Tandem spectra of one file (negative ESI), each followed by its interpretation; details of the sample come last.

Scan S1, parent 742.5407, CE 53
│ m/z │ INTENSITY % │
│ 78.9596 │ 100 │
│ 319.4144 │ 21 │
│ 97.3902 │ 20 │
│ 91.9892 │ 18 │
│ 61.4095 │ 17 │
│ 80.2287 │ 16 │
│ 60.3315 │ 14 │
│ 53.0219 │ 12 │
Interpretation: Best ion formula, uncertain: C41H77NO8P-. This scan alone may not settle the call. RT 411 s.

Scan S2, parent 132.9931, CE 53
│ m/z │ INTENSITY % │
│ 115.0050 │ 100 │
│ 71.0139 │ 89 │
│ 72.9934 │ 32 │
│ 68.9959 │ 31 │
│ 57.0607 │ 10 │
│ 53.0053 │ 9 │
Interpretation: Fragments with one fitting formula: 71.0139 C3H3O2-. No confident formula. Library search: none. The spectrum may be mixed. RT 409 s.

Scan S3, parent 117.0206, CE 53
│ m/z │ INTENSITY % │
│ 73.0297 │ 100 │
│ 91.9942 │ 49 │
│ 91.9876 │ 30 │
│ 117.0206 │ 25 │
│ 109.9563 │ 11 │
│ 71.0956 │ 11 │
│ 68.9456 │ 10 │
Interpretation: Losses from the precursor: CO2 to 73.0297. Fragments with one fitting formula: 73.0297 C3H5O2-. No confident formula. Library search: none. RT 411 s.

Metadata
Mass spectrometer: Thermo Q Exactive Orbitrap
Preparation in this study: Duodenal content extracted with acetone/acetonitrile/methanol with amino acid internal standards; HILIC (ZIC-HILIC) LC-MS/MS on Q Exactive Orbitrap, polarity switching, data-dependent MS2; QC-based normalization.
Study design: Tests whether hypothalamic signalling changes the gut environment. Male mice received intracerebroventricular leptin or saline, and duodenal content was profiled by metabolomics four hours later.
Run type: pooled QC
Run details: chromatography: HILIC; Merck SeQuant ZIC-HILIC (150 x 2.1 mm, 5 µm); material: Duodenum; treatment group: Quality Control
Project: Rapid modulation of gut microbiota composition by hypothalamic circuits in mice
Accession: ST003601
